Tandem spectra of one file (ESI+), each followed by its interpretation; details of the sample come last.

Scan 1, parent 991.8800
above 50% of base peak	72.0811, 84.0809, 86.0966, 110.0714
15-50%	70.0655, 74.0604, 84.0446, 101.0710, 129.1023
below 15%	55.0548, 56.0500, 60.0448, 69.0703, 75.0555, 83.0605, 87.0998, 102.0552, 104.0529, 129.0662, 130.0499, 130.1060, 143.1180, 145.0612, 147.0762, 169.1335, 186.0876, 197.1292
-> Fragments with one fitting formula: 169.1335 C9H17N2O+, 147.0762 C5H11N2O3+, 143.1180 C7H15N2O+, 130.0499 C5H8NO3+, 129.1023 C6H13N2O+, 129.0662 C5H9N2O2+, 110.0714 C5H8N3+, 101.0710 C4H9N2O+, 86.0966 C5H12N+, 84.0809 C5H10N+, 84.0446 C4H6NO+, 75.0555 C2H7N2O+, 74.0604 C3H8NO+, 72.0811 C4H10N+, 70.0655 C4H8N+, 69.0703 C5H9+, 60.0448 C2H6NO+, 56.0500 C3H6N+, 55.0548 C4H7+. Possible markers: 110.0714 (histidine immonium), 86.0966 (leucine or isoleucine immonium), 84.0809 (lysine or pipecolate immonium). No formula scored well. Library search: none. RT 3.7 min.

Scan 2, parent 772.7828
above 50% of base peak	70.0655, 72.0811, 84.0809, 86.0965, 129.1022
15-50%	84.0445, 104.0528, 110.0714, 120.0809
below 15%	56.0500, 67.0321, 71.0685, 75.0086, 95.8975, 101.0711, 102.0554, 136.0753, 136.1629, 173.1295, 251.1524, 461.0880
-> Fragments with one fitting formula: 129.1022 C6H13N2O+, 120.0809 C8H10N+, 110.0714 C5H8N3+, 102.0554 C4H8NO2+, 101.0711 C4H9N2O+, 86.0965 C5H12N+, 84.0809 C5H10N+, 84.0445 C4H6NO+, 72.0811 C4H10N+, 70.0655 C4H8N+, 56.0500 C3H6N+. Possible markers: 120.0809 (phenylalanine immonium), 110.0714 (histidine immonium), 86.0965 (leucine or isoleucine immonium). No formula scored well. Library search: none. RT 3.8 min.

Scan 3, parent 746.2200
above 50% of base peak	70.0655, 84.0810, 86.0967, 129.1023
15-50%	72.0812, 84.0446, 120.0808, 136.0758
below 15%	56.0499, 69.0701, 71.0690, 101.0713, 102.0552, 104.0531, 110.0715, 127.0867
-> Fragments with one fitting formula: 136.0758 C8H10NO+, 129.1023 C6H13N2O+, 120.0808 C8H10N+, 102.0552 C4H8NO2+, 101.0713 C4H9N2O+, 86.0967 C5H12N+, 84.0810 C5H10N+, 84.0446 C4H6NO+, 72.0812 C4H10N+, 70.0655 C4H8N+, 69.0701 C5H9+, 56.0499 C3H6N+. Possible markers: 136.0758 (tyrosine immonium), 120.0808 (phenylalanine immonium), 86.0967 (leucine or isoleucine immonium). Candidate ion formulas, none certain: C38H40N3O9S2+ (score 0.12, explains 93%). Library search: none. RT 4.0 min.

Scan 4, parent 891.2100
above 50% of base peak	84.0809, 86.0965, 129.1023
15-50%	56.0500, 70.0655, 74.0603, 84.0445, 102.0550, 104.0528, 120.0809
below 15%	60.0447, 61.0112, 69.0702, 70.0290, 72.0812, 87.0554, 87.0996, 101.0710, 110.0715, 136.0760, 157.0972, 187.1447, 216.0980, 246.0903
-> Fragments with one fitting formula: 157.0972 C7H13N2O2+, 136.0760 C8H10NO+, 129.1023 C6H13N2O+, 120.0809 C8H10N+, 110.0715 C5H8N3+, 102.0550 C4H8NO2+, 101.0710 C4H9N2O+, 87.0554 C3H7N2O+, 86.0965 C5H12N+, 84.0809 C5H10N+, 84.0445 C4H6NO+, 74.0603 C3H8NO+, 72.0812 C4H10N+, 70.0655 C4H8N+, 69.0702 C5H9+, 60.0447 C2H6NO+, 56.0500 C3H6N+. Possible markers: 120.0809 (phenylalanine immonium), 86.0965 (leucine or isoleucine immonium), 84.0809 (lysine or pipecolate immonium). No formula scored well. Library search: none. RT 4.0 min.

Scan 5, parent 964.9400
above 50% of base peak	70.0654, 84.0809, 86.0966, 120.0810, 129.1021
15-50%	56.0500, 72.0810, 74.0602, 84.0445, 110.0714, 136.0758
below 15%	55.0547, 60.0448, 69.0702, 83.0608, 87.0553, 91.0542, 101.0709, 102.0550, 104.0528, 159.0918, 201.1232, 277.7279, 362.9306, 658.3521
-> Fragments with one fitting formula: 159.0918 C10H11N2+, 136.0758 C8H10NO+, 129.1021 C6H13N2O+, 120.0810 C8H10N+, 110.0714 C5H8N3+, 102.0550 C4H8NO2+, 101.0709 C4H9N2O+, 91.0542 C7H7+, 87.0553 C3H7N2O+, 86.0966 C5H12N+, 84.0809 C5H10N+, 84.0445 C4H6NO+, 74.0602 C3H8NO+, 72.0810 C4H10N+, 70.0654 C4H8N+, 69.0702 C5H9+, 60.0448 C2H6NO+, 56.0500 C3H6N+. Possible markers: 136.0758 (tyrosine immonium), 120.0810 (phenylalanine immonium), 110.0714 (histidine immonium). No formula scored well. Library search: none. RT 4.4 min.

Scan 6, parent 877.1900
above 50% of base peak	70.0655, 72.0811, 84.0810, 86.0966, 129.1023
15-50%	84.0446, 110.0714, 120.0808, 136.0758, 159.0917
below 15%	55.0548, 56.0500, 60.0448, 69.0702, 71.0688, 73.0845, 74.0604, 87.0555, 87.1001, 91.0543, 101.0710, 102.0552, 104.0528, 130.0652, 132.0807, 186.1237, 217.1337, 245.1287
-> Fragments with one fitting formula: 159.0917 C10H11N2+, 136.0758 C8H10NO+, 130.0652 C9H8N+, 129.1023 C6H13N2O+, 120.0808 C8H10N+, 110.0714 C5H8N3+, 102.0552 C4H8NO2+, 101.0710 C4H9N2O+, 86.0966 C5H12N+, 84.0810 C5H10N+, 84.0446 C4H6NO+, 74.0604 C3H8NO+, 72.0811 C4H10N+, 70.0655 C4H8N+, 69.0702 C5H9+, 60.0448 C2H6NO+, 56.0500 C3H6N+, 55.0548 C4H7+. Possible markers: 159.0917 (tryptophan immonium), 136.0758 (tyrosine immonium), 120.0808 (phenylalanine immonium). No formula scored well. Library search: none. RT 4.4 min.

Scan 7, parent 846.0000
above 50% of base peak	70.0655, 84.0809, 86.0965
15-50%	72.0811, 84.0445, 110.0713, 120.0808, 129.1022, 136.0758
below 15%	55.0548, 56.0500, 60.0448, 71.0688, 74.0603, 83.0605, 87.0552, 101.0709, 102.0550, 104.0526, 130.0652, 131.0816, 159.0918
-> Fragments with one fitting formula: 159.0918 C10H11N2+, 136.0758 C8H10NO+, 131.0816 C5H11N2O2+, 130.0652 C9H8N+, 129.1022 C6H13N2O+, 120.0808 C8H10N+, 110.0713 C5H8N3+, 102.0550 C4H8NO2+, 101.0709 C4H9N2O+, 87.0552 C3H7N2O+, 86.0965 C5H12N+, 84.0809 C5H10N+, 84.0445 C4H6NO+, 83.0605 C4H7N2+, 74.0603 C3H8NO+, 72.0811 C4H10N+, 70.0655 C4H8N+, 60.0448 C2H6NO+, 56.0500 C3H6N+, 55.0548 C4H7+. Possible markers: 136.0758 (tyrosine immonium), 120.0808 (phenylalanine immonium), 110.0713 (histidine immonium). No formula scored well. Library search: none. RT 4.6 min.

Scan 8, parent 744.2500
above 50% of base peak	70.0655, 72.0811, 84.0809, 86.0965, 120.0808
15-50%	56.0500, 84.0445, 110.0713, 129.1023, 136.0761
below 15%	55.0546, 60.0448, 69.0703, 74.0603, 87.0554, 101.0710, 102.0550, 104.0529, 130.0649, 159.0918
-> Fragments with one fitting formula: 159.0918 C10H11N2+, 136.0761 C8H10NO+, 130.0649 C9H8N+, 129.1023 C6H13N2O+, 120.0808 C8H10N+, 110.0713 C5H8N3+, 102.0550 C4H8NO2+, 101.0710 C4H9N2O+, 87.0554 C3H7N2O+, 86.0965 C5H12N+, 84.0809 C5H10N+, 84.0445 C4H6NO+, 74.0603 C3H8NO+, 72.0811 C4H10N+, 70.0655 C4H8N+, 60.0448 C2H6NO+, 56.0500 C3H6N+, 55.0546 C4H7+. Possible markers: 136.0761 (tyrosine immonium), 120.0808 (phenylalanine immonium), 110.0713 (histidine immonium). No formula scored well. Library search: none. RT 4.8 min.

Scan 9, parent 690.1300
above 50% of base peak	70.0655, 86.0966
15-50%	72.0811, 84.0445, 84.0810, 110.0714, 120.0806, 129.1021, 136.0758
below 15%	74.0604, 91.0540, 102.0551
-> Fragments with one fitting formula: 136.0758 C8H10NO+, 129.1021 C6H13N2O+, 120.0806 C8H10N+, 110.0714 C5H8N3+, 91.0540 C7H7+, 86.0966 C5H12N+, 84.0810 C5H10N+, 84.0445 C4H6NO+, 72.0811 C4H10N+, 70.0655 C4H8N+. Possible markers: 136.0758 (tyrosine immonium), 120.0806 (phenylalanine immonium), 110.0714 (histidine immonium). No formula scored well. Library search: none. RT 5.0 min.

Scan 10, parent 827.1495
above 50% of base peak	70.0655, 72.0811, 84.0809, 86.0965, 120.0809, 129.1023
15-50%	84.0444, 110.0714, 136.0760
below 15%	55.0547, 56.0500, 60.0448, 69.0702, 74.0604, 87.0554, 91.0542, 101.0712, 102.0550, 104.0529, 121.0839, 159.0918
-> Fragments with one fitting formula: 159.0918 C10H11N2+, 136.0760 C8H10NO+, 129.1023 C6H13N2O+, 120.0809 C8H10N+, 110.0714 C5H8N3+, 102.0550 C4H8NO2+, 101.0712 C4H9N2O+, 91.0542 C7H7+, 87.0554 C3H7N2O+, 86.0965 C5H12N+, 84.0809 C5H10N+, 84.0444 C4H6NO+, 74.0604 C3H8NO+, 72.0811 C4H10N+, 70.0655 C4H8N+, 69.0702 C5H9+, 60.0448 C2H6NO+, 56.0500 C3H6N+, 55.0547 C4H7+. Possible markers: 136.0760 (tyrosine immonium), 120.0809 (phenylalanine immonium), 110.0714 (histidine immonium). No formula scored well. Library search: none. RT 5.2 min.

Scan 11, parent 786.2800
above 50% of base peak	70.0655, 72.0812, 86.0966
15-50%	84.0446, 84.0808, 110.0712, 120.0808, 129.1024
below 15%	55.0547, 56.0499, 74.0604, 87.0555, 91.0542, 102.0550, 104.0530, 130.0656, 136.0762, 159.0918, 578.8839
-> Fragments with one fitting formula: 159.0918 C10H11N2+, 136.0762 C8H10NO+, 130.0656 C9H8N+, 129.1024 C6H13N2O+, 120.0808 C8H10N+, 110.0712 C5H8N3+, 102.0550 C4H8NO2+, 87.0555 C3H7N2O+, 86.0966 C5H12N+, 84.0808 C5H10N+, 84.0446 C4H6NO+, 74.0604 C3H8NO+, 72.0812 C4H10N+, 70.0655 C4H8N+, 56.0499 C3H6N+, 55.0547 C4H7+. Possible markers: 120.0808 (phenylalanine immonium), 110.0712 (histidine immonium), 86.0966 (leucine or isoleucine immonium). No formula scored well. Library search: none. RT 5.4 min.

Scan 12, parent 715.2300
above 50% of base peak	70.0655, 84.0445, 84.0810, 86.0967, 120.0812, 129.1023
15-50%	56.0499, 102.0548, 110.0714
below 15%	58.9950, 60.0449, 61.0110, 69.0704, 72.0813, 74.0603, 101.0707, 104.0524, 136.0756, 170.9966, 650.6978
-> Fragments with one fitting formula: 136.0756 C8H10NO+, 129.1023 C6H13N2O+, 120.0812 C8H10N+, 110.0714 C5H8N3+, 102.0548 C4H8NO2+, 101.0707 C4H9N2O+, 86.0967 C5H12N+, 84.0810 C5H10N+, 84.0445 C4H6NO+, 74.0603 C3H8NO+, 72.0813 C4H10N+, 70.0655 C4H8N+, 69.0704 C5H9+, 60.0449 C2H6NO+, 56.0499 C3H6N+. Possible markers: 120.0812 (phenylalanine immonium), 110.0714 (histidine immonium), 86.0967 (leucine or isoleucine immonium). No formula scored well. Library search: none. RT 6.3 min.

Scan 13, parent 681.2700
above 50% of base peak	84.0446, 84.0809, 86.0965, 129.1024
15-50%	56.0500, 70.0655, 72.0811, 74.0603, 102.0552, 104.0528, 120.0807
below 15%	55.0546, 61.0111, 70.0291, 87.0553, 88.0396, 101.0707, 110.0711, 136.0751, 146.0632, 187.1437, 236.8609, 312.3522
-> Fragments with one fitting formula: 129.1024 C6H13N2O+, 120.0807 C8H10N+, 110.0711 C5H8N3+, 102.0552 C4H8NO2+, 88.0396 C3H6NO2+, 87.0553 C3H7N2O+, 86.0965 C5H12N+, 84.0809 C5H10N+, 84.0446 C4H6NO+, 74.0603 C3H8NO+, 72.0811 C4H10N+, 70.0655 C4H8N+, 56.0500 C3H6N+, 55.0546 C4H7+. Possible markers: 120.0807 (phenylalanine immonium), 86.0965 (leucine or isoleucine immonium), 84.0809 (lysine or pipecolate immonium). No formula scored well. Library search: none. RT 12.0 min.

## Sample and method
Organism or sample type: Mus musculus
Instrument: Q Exactive
Preparation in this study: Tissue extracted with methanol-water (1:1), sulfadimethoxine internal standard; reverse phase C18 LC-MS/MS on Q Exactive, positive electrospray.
Extract: methanol-water (1:1)
Method: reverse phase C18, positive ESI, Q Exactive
Dataset: ABX 3D Mouse Plates 1-16
